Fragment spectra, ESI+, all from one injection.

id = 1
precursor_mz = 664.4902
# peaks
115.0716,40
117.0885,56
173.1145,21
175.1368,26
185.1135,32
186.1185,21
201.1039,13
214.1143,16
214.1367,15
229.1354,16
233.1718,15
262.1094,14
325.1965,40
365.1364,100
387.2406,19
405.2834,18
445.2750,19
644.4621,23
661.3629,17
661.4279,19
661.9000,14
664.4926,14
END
Tentative composition C35H71NO8P+. This scan alone may not settle the call. tR 530 s.

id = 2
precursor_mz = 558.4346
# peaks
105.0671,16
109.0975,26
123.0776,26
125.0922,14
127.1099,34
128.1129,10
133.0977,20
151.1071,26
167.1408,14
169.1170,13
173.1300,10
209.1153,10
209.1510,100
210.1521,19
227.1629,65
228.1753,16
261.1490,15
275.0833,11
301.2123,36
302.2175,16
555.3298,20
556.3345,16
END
Tentative composition C31H60NO7+. This scan alone may not settle the call. Much of the strong signal is not assigned to this ion. tR 531 s.

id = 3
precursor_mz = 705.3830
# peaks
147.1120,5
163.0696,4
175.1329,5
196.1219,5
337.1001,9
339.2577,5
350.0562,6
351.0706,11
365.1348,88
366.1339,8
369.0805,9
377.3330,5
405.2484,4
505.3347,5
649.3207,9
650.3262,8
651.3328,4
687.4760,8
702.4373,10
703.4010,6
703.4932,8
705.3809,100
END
Mass differences fit C4H8 to 649.3207. Low-mass fragments fit 147.1120 C6H15N2O2+. No formula scored well. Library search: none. tR 536 s.

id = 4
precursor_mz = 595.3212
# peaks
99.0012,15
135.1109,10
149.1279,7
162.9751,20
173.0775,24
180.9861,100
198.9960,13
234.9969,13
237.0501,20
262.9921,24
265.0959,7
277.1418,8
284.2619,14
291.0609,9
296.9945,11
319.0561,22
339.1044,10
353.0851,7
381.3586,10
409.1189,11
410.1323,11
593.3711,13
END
Low-mass fragments fit 149.1279 C6H17N2O2+. No formula scored well. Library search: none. tR 520 s.

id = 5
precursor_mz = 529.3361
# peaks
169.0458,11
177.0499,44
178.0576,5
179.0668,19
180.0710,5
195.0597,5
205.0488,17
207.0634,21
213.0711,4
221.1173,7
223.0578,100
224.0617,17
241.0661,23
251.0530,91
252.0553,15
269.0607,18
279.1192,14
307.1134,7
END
Tentative composition C28H49O9+. Another ion of the same compound would help confirm this. tR 524 s.

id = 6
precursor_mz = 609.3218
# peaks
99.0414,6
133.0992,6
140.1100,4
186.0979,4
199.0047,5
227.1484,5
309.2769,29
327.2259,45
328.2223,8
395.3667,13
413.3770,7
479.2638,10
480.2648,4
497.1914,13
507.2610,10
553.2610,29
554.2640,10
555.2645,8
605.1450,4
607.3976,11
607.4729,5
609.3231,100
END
Mass differences fit C4H8 to 553.2610. No formula scored well. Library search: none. tR 538 s.

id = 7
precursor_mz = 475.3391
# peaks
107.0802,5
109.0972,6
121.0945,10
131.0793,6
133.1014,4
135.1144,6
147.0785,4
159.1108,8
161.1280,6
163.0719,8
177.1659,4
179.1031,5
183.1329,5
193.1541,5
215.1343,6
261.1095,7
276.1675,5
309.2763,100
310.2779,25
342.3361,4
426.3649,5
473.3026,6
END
Tentative composition C29H47O5+. This scan alone may not settle the call. Estimated probability 0.86. tR 536 s.
Peak formulas, by exact mass: 133.1014 = C10H13+; 309.2763 = C20H37O2+

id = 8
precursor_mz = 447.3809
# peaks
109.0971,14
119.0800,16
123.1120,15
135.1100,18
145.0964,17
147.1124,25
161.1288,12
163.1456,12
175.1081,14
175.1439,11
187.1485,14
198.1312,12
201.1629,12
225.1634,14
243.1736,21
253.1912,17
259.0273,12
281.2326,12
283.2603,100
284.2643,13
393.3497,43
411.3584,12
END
Tentative composition C29H51O3+. Much of the strong signal is not assigned to this ion. tR 529 s.

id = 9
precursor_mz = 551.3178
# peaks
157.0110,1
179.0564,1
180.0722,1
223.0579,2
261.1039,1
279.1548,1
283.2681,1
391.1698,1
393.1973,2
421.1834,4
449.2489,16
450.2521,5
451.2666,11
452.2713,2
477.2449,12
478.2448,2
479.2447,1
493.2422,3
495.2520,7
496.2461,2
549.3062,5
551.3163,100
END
Likely formula C28H48O9 ([M+Na]+, ion C28H48NaO9+). Another ion of the same compound would help confirm this. Estimated probability 0.77. tR 523 s.
Peak formulas, by exact mass: 157.0110 = C4H6NaO5+; 223.0579 = C9H12NaO5+; 279.1548 = C14H24NaO4+; 391.1698 = C19H28NaO7+; 421.1834 = C20H30NaO8+; 449.2489 = C23H38NaO7+; 477.2449 = C24H38NaO8+ (C4H10O lost); 551.3163 = precursor

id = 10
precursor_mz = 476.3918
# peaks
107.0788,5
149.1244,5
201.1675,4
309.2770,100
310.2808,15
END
Likely formula C26H50O6 ([M+NH4]+, ion C26H54NO6+). Much of the strong signal is not assigned to this ion. tR 537 s.

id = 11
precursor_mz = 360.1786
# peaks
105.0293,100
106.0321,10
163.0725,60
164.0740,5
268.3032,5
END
Tentative composition C20H26NO5+. Another ion of the same compound would help confirm this. Much of the strong signal is not assigned to this ion. tR 530 s.

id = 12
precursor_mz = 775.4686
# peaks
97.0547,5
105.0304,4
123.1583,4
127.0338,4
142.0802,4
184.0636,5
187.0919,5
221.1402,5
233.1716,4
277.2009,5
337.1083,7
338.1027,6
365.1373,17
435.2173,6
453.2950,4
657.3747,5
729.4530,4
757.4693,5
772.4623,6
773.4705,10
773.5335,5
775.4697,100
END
No formula scored well. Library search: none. tR 520 s.

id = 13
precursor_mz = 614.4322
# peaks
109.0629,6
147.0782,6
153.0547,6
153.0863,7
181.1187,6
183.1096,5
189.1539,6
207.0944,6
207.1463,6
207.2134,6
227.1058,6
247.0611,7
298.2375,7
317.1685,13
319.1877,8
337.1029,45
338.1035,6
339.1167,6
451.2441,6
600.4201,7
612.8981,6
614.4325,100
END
Low-mass fragments fit 153.0547 C8H9O3+. No formula scored well. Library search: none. tR 532 s.

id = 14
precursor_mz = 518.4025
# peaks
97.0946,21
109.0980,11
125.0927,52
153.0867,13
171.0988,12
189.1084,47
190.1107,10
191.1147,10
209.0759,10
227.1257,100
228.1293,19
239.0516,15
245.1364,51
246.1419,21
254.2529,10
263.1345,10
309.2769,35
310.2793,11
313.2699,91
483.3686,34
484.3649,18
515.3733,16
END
Ion formula C28H56NO7+; adduct and structure open. This scan alone may not settle the call. Much of the strong signal is not assigned to this ion. tR 543 s.

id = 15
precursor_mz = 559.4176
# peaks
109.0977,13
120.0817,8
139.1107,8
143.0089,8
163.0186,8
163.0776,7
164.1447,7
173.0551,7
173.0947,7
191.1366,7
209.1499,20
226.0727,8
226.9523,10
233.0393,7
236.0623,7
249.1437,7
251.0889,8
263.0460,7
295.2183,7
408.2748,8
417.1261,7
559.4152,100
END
Low-mass fragments fit 173.0551 C6H9N2O4+. No formula scored well. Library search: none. tR 526 s.

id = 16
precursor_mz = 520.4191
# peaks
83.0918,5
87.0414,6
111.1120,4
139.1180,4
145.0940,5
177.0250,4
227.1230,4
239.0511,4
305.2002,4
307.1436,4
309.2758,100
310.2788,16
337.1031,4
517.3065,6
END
Tentative composition C28H58NO7+. This scan alone may not settle the call. Much of the strong signal is not assigned to this ion. tR 537 s.

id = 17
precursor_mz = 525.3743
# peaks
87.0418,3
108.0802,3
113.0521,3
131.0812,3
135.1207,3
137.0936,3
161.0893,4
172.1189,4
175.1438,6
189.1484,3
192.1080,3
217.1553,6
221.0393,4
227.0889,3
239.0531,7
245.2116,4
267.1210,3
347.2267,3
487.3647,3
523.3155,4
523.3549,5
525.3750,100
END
Tentative composition C28H54NaO7+. Another ion of the same compound would help confirm this. tR 537 s.

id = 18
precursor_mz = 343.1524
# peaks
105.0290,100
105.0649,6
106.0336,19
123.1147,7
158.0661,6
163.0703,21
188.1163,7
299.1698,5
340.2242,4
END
Ion formula C20H23O5+; adduct and structure open. Much of the strong signal is not assigned to this ion. tR 540 s.

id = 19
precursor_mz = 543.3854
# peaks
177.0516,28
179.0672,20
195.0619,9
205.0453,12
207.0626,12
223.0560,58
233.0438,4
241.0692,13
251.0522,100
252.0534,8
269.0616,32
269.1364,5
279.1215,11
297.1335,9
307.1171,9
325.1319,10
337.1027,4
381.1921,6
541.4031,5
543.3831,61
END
Tentative composition C28H56NaO8+. Another ion of the same compound would help confirm this. tR 526 s.

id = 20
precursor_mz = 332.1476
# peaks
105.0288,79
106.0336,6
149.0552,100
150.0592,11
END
Tentative composition C18H22NO5+. Another ion of the same compound would help confirm this. Much of the strong signal is not assigned to this ion. tR 521 s.

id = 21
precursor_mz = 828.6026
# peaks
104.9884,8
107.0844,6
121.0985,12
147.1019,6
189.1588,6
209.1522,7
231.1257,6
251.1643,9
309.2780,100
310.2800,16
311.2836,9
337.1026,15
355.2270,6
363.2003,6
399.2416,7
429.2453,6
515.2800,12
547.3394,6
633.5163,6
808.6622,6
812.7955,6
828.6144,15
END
[M+NH4]+ of C42H82O14; a weak lead is CCCCCCCCC=CCCCCCCCC(=O)OCCOCCOCCOCCOCCOCCOCCOCCOCCOCCOCCOCCO or something close to it. This scan alone may not settle the call. Estimated probability 0.52. tR 520 s.
Peak formulas, by exact mass: 107.0844 = C8H11+; 147.1019 = C7H15O3+; 209.1522 = C13H21O2+; 251.1643 = C15H23O3+; 309.2780 = C20H37O2+; 355.2270 = C23H31O3+; 363.2003 = C17H31O8+; 429.2453 = C22H37O8+
Structure candidates for C42H82O14 [M+NH4]+, most likely first: CCCCCCCCC=CCCCCCCCC(=O)OCCOCCOCCOCCOCCOCCOCCOCCOCCOCCOCCOCCO (0.52); CCCCCCCCC=CCCCCCCCC(=O)C(O)COCCOCCOCCOCCOCCOCCOCCOCCOCCOCCOCCO (0.04); other (0.44)

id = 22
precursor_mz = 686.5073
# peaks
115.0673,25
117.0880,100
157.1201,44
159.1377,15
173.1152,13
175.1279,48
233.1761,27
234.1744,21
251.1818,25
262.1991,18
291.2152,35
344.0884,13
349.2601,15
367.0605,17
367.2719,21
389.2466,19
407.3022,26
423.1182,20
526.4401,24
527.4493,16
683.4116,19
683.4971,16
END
Low-mass fragments fit 159.1377 C9H19O2+. No formula scored well. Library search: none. tR 536 s.

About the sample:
Sample origin: Homo sapiens
Acquired on: maXis
Study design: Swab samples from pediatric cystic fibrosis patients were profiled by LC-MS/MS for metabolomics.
Clinical group: pediatric cystic fibrosis
Method: maXis LC-MS/MS
Project: Pediatric CF samples
Tags: Cystic fibrosis, pediatric
